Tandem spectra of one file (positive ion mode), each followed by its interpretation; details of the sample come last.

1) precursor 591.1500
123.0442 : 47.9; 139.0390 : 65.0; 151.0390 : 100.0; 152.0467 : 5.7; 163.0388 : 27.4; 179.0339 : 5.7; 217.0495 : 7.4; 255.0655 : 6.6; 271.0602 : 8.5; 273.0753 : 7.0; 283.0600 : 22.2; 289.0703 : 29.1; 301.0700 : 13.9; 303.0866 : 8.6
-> By mass alone: 139.0390 C7H7O3+, 123.0442 C7H7O2+. RT = 2.3 min

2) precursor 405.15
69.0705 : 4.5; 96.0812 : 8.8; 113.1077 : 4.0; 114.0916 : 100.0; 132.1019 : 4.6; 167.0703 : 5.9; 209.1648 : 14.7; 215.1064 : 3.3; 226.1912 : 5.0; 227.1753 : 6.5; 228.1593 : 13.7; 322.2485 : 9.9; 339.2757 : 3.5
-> By mass alone: 114.0916 C6H12NO+, 96.0812 C6H10N+. RT = 2.3 min

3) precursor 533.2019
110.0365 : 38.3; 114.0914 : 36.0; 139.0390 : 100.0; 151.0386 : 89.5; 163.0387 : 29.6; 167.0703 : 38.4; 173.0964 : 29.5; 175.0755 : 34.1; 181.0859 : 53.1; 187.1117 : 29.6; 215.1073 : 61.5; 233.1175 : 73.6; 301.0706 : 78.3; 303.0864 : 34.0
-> By mass alone: 139.0390 C7H7O3+, 114.0914 C6H12NO+. RT = 2.3 min

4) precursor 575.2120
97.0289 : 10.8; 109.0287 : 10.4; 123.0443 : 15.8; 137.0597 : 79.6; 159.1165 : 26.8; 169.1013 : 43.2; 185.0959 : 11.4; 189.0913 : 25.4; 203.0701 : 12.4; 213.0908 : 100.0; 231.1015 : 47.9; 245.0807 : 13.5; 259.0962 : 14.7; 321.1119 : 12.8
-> By mass alone: 169.1013 C13H13+, 123.0443 C7H7O2+, 109.0287 C6H5O2+, 97.0289 C5H5O2+. RT = 2.4 min

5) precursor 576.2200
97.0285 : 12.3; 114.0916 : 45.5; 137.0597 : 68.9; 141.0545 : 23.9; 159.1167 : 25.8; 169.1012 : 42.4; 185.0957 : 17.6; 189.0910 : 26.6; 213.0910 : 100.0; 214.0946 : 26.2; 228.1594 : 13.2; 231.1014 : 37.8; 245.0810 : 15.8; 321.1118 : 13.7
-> By mass alone: 169.1012 C13H13+, 159.1167 C12H15+, 141.0545 C7H9O3+, 114.0916 C6H12NO+, 97.0285 C5H5O2+. RT = 2.4 min

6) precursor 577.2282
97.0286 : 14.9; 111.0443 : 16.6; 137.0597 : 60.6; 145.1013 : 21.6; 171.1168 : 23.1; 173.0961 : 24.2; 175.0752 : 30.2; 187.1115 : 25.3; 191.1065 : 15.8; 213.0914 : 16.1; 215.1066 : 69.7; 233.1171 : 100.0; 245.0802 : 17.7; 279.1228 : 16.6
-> By mass alone: 171.1168 C13H15+, 145.1013 C11H13+, 111.0443 C6H7O2+, 97.0286 C5H5O2+. RT = 2.5 min

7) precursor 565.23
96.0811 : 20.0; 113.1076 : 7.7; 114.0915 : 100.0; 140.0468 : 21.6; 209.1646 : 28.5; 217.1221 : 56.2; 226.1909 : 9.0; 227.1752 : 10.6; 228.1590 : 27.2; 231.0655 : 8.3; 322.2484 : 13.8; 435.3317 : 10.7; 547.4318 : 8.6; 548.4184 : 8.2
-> By mass alone: 114.0915 C6H12NO+, 113.1076 C6H13N2+, 96.0811 C6H10N+. RT = 2.6 min

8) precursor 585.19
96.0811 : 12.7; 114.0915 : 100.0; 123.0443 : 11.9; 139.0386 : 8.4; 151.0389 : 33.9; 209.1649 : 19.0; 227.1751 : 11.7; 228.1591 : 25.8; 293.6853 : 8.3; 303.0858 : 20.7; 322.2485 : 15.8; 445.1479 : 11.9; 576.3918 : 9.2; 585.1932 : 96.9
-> By mass alone: 151.0389 C8H7O3+, 123.0443 C7H7O2+, 114.0915 C6H12NO+, 96.0811 C6H10N+. RT = 2.7 min

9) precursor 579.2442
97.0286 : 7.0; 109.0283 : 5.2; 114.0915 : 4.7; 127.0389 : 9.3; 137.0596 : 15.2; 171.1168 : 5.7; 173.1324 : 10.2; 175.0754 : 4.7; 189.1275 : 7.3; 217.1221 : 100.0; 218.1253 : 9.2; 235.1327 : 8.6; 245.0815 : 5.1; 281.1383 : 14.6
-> By mass alone: 173.1324 C13H17+, 171.1168 C13H15+, 127.0389 C6H7O3+, 109.0283 C6H5O2+, 97.0286 C5H5O2+. RT = 2.7 min

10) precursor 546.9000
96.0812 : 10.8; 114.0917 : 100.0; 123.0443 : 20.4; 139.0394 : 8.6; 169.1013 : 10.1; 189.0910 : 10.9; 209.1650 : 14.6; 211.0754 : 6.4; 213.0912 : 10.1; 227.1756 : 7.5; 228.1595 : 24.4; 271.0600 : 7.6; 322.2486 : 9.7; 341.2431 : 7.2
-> By mass alone: 169.1013 C13H13+, 139.0394 C7H7O3+, 123.0443 C7H7O2+, 114.0917 C6H12NO+, 96.0812 C6H10N+. RT = 2.7 min

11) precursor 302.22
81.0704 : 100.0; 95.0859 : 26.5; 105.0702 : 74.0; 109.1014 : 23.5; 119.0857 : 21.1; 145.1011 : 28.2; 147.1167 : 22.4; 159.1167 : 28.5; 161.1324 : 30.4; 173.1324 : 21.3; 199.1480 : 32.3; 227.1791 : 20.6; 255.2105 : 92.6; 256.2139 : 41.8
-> Ion formula probably C20H29O2+. What was isolated is the M+1 isotope of that ion. RT = 2.7 min

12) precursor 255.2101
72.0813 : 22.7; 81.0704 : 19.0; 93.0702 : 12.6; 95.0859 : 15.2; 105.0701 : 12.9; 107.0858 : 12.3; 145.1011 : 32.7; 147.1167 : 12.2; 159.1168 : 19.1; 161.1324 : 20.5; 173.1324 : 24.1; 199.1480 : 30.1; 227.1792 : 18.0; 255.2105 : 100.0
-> By mass alone: 173.1324 C13H17+, 161.1324 C12H17+, 159.1168 C12H15+, 147.1167 C11H15+, 145.1011 C11H13+, 107.0858 C8H11+, 105.0701 C8H9+, 95.0859 C7H11+, 93.0702 C7H9+, 81.0704 C6H9+. RT = 2.7 min

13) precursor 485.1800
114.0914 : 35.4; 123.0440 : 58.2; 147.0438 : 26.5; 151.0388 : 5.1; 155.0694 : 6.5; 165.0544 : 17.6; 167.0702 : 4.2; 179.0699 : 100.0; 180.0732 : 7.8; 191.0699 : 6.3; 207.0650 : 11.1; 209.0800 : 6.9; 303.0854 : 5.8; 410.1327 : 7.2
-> By mass alone: 151.0388 C8H7O3+, 123.0440 C7H7O2+, 114.0914 C6H12NO+. RT = 2.8 min

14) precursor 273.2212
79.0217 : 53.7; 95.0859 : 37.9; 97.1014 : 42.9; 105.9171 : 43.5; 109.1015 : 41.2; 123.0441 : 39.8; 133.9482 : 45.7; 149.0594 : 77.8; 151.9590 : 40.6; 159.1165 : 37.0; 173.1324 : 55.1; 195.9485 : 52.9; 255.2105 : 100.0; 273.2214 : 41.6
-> By mass alone: 173.1324 C13H17+, 109.1015 C8H13+, 97.1014 C7H13+, 95.0859 C7H11+. RT = 2.8 min

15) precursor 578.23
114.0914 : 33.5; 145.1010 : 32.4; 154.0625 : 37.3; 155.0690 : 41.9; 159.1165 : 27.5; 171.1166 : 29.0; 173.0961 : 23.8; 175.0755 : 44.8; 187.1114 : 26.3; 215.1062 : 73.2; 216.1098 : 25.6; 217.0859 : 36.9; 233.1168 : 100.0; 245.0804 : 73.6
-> By mass alone: 145.1010 C11H13+, 114.0914 C6H12NO+. RT = 2.8 min

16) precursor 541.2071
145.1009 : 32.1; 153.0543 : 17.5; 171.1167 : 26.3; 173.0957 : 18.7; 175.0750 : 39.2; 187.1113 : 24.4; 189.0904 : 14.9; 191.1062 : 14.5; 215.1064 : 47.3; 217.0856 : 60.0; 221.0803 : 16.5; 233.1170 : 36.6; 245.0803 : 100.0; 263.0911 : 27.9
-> By mass alone: 171.1167 C13H15+, 145.1009 C11H13+. RT = 2.8 min

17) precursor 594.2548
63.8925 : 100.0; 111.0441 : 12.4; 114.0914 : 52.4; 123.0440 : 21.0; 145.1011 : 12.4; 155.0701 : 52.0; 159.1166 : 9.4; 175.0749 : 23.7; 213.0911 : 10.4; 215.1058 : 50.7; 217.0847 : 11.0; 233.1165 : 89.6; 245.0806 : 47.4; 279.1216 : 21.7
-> By mass alone: 159.1166 C12H15+, 155.0701 C8H11O3+, 145.1011 C11H13+, 123.0440 C7H7O2+, 114.0914 C6H12NO+, 111.0441 C6H7O2+. RT = 2.9 min

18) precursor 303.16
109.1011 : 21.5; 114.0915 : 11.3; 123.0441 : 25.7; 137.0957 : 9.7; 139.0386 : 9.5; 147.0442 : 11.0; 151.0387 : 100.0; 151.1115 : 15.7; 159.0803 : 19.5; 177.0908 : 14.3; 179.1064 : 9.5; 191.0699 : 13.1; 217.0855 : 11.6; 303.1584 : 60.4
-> By mass alone: 159.0803 C11H11O+, 151.1115 C10H15O+, 151.0387 C8H7O3+, 123.0441 C7H7O2+, 114.0915 C6H12NO+, 109.1011 C8H13+. RT = 2.9 min

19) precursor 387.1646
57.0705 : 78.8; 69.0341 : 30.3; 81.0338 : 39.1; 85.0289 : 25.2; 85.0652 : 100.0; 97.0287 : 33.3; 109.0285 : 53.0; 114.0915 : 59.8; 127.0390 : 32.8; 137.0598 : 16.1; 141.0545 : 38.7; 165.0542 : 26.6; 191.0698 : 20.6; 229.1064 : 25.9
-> By mass alone: 141.0545 C7H9O3+, 127.0390 C6H7O3+, 114.0915 C6H12NO+, 109.0285 C6H5O2+, 97.0287 C5H5O2+, 85.0652 C5H9O+, 85.0289 C4H5O2+, 81.0338 C5H5O+, 69.0341 C4H5O+. RT = 2.9 min

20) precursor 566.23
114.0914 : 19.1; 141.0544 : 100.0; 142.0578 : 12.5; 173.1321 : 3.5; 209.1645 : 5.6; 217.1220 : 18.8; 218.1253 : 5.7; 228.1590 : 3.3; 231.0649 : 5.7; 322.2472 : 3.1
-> By mass alone: 141.0544 C7H9O3+, 114.0914 C6H12NO+. RT = 2.9 min

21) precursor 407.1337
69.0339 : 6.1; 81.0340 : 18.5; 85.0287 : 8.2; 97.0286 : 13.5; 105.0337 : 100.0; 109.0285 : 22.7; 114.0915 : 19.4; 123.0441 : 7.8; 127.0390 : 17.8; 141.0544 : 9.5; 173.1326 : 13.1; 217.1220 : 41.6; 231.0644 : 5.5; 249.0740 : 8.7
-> By mass alone: 173.1326 C13H17+, 141.0544 C7H9O3+, 127.0390 C6H7O3+, 123.0441 C7H7O2+, 114.0915 C6H12NO+, 109.0285 C6H5O2+, 97.0286 C5H5O2+, 85.0287 C4H5O2+, 81.0340 C5H5O+, 69.0339 C4H5O+. RT = 2.9 min

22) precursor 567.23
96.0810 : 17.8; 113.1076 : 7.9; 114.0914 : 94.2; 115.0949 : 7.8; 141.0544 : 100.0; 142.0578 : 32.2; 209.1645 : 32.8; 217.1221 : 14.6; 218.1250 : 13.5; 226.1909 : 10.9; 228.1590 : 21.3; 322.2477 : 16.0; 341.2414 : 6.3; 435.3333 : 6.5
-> By mass alone: 141.0544 C7H9O3+, 114.0914 C6H12NO+, 113.1076 C6H13N2+, 96.0810 C6H10N+. RT = 2.9 min

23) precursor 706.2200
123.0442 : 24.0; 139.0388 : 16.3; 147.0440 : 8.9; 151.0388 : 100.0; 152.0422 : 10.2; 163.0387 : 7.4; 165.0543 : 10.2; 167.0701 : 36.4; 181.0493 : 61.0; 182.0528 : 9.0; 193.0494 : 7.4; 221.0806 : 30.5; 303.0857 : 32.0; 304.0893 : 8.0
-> By mass alone: 151.0388 C8H7O3+, 139.0388 C7H7O3+, 123.0442 C7H7O2+. RT = 2.9 min

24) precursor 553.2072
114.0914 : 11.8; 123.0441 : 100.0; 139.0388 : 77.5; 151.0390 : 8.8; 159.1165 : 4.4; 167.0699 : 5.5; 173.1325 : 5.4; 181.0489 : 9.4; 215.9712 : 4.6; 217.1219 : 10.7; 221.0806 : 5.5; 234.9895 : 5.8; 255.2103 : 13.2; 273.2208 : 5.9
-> By mass alone: 173.1325 C13H17+, 139.0388 C7H7O3+, 123.0441 C7H7O2+, 114.0914 C6H12NO+. RT = 2.9 min

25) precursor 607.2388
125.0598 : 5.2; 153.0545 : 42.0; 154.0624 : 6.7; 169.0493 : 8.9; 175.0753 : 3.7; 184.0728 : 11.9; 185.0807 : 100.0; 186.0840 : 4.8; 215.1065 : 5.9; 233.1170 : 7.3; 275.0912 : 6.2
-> By mass alone: 153.0545 C8H9O3+, 125.0598 C7H9O2+. RT = 2.9 min

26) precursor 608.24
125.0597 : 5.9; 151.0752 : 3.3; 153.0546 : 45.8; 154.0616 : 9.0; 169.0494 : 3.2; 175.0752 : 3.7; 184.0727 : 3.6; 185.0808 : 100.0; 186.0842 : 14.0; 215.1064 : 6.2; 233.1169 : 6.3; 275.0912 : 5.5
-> By mass alone: 154.0616 C6H8N3O2+, 153.0546 C8H9O3+, 125.0597 C7H9O2+. RT = 2.9 min

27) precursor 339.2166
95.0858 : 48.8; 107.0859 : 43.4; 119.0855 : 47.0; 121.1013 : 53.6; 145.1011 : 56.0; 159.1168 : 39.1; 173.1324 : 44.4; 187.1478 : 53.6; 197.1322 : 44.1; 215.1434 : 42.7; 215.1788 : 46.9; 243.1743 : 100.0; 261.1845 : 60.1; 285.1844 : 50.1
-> By mass alone: 173.1324 C13H17+, 159.1168 C12H15+, 145.1011 C11H13+, 119.0855 C9H11+, 107.0859 C8H11+, 95.0858 C7H11+. RT = 3.0 min

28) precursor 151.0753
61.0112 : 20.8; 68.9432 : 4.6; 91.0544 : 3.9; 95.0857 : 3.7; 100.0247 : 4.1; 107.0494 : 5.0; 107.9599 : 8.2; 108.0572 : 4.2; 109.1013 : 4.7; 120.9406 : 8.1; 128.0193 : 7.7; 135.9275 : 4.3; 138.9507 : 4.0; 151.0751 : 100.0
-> By mass alone: 107.0494 C7H7O+, 95.0857 C7H11+, 91.0544 C7H7+. RT = 3.0 min

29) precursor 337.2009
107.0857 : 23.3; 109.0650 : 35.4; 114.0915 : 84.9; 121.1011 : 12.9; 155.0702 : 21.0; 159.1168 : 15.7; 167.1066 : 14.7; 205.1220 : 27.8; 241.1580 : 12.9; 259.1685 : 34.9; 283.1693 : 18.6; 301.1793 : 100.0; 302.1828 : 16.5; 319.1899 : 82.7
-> By mass alone: 159.1168 C12H15+, 155.0702 C8H11O3+, 114.0915 C6H12NO+, 109.0650 C7H9O+, 107.0857 C8H11+. RT = 3.0 min

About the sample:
Sample origin: Euphorbiaceae
MS platform: Q-Exactive Plus
Preparation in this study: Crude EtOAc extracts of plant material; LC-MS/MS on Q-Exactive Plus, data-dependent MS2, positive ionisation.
This injection: extract: ethyl acetate; material: plant crude extract; method: Q-Exactive Plus, ddMS2, positive mode; setting: New Caledonia
Data set: New Caledonian Euphorbiaceae part2
